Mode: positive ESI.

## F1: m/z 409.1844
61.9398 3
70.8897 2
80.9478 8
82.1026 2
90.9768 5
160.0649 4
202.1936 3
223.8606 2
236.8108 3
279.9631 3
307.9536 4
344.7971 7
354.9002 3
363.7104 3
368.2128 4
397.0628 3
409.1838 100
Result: Composition C16H34KO9+; not identified further. This ion alone may not settle the call. CE 25.

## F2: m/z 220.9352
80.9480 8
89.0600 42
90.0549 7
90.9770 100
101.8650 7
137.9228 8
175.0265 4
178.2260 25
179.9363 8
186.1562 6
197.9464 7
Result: Likely inorganic or metal-containing ion. This scan alone may not settle the call. CE 25.

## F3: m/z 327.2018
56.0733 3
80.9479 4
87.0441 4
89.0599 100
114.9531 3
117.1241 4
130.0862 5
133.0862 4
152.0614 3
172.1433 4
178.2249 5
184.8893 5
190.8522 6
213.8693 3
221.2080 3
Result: [M+H]+ of C14H30O8: heptaethylene glycol, OCCOCCOCCOCCOCCOCCOCCO. Likely class: Organooxygen compounds. This scan alone may not settle the call. CE 50.
Candidates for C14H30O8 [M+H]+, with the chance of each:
  heptaethylene glycol, OCCOCCOCCOCCOCCOCCOCCO: 93%
  not listed: 7%
Assigned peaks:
  133.0862 C6H13O3+ (*CCOCCOCCO)
  89.0599 C4H9O2+ (*CCOCCO)

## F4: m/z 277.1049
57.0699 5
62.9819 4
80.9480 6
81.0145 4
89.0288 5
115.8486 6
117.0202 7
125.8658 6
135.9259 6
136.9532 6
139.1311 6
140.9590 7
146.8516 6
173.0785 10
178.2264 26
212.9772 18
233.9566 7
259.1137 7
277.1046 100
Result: Likely inorganic or metal-containing ion. This scan alone may not settle the call. CE 25.

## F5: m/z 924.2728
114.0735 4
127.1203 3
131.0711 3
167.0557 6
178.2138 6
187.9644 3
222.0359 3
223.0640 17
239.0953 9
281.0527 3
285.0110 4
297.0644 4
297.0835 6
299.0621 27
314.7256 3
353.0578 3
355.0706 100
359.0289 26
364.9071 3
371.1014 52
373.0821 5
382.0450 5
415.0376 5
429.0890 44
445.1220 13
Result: Likely siloxane background ion. CE 20.

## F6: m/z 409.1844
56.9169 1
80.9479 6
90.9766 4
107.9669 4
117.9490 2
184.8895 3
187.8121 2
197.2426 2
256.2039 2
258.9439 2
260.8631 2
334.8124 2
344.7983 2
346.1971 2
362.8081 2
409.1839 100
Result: Composition C16H34KO9+; not identified further. This ion alone may not settle the call. CE 25.

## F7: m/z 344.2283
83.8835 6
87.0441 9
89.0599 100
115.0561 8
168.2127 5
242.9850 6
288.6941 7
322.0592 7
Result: Tentatively heptaethylene glycol, OCCOCCOCCOCCOCCOCCOCCO (C14H30O8, [M+NH4]+). Likely class: Organooxygen compounds. CE 60.
Candidates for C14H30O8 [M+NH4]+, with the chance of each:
  heptaethylene glycol, OCCOCCOCCOCCOCCOCCOCCO: 64%
  not listed: 36%
Assigned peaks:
  89.0599 C4H9O2+
  87.0441 C4H7O2+

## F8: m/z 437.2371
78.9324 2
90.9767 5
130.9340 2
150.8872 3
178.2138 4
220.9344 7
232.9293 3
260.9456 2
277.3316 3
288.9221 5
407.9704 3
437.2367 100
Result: Best ion formula, uncertain: C18H38NaO10+. This ion alone may not settle the call. CE 25.

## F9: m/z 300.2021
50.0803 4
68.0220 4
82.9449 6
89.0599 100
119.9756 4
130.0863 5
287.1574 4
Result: Best ion formula, uncertain: C12H30NO7+. CE 50.
Candidates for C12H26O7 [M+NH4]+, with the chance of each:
  Hexaethylene glycol, OCCOCCOCCOCCOCCOCCO: 45%
  not listed: 55%
Assigned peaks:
  89.0599 C4H9O2+

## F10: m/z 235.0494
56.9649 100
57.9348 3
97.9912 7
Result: Likely inorganic or metal-containing ion. CE 80.

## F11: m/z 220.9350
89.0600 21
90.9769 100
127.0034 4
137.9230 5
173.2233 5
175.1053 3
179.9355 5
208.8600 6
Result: Likely inorganic or metal-containing ion. This scan alone may not settle the call. CE 25.

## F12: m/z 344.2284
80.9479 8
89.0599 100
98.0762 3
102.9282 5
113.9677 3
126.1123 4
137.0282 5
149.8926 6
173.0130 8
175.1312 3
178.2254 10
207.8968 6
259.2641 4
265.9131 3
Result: Tentatively heptaethylene glycol, OCCOCCOCCOCCOCCOCCOCCO (C14H30O8, [M+NH4]+). Likely class: Organooxygen compounds. This scan alone may not settle the call. CE 60.
Candidates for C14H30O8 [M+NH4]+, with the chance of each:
  heptaethylene glycol, OCCOCCOCCOCCOCCOCCOCCO: 60%
  not listed: 40%
Assigned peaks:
  89.0599 C4H9O2+

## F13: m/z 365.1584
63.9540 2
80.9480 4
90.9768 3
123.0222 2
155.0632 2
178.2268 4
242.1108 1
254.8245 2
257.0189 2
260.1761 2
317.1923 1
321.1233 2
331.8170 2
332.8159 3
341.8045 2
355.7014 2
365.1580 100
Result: Best ion formula, uncertain: C14H30KO8+. This ion alone may not settle the call. CE 25.

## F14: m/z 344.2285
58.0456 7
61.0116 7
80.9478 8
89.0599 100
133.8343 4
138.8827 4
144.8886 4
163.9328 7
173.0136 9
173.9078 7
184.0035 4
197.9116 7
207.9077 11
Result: Tentatively heptaethylene glycol, OCCOCCOCCOCCOCCOCCOCCO (C14H30O8, [M+NH4]+). Likely class: Organooxygen compounds. This scan alone may not settle the call. CE 60.
Candidates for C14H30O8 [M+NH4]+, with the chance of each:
  heptaethylene glycol, OCCOCCOCCOCCOCCOCCOCCO: 60%
  not listed: 40%
Assigned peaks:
  89.0599 C4H9O2+

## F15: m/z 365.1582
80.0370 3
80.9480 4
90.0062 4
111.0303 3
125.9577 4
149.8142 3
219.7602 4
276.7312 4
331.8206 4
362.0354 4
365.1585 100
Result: Best ion formula, uncertain: C14H30KO8+. This ion alone may not settle the call. CE 25.

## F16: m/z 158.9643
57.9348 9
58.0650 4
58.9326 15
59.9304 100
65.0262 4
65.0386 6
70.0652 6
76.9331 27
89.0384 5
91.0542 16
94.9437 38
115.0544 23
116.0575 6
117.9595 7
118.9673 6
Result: Likely inorganic or metal-containing ion. CE 80.

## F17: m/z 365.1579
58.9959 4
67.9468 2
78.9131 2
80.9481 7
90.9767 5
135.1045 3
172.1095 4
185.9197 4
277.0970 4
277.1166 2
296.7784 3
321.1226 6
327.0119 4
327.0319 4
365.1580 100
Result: Composition C14H30KO8+; not identified further. This ion alone may not settle the call. CE 25.

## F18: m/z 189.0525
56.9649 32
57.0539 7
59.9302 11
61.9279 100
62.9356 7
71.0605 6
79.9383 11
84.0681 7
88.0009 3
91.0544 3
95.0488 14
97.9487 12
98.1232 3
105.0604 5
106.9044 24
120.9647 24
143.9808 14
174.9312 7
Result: Likely inorganic or metal-containing ion. CE 80.

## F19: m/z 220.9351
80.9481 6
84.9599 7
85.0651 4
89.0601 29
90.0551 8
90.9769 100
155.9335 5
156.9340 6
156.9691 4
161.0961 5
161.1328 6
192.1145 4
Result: Likely inorganic or metal-containing ion. This scan alone may not settle the call. CE 25.

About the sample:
Source given for the study: Homo sapiens
Title: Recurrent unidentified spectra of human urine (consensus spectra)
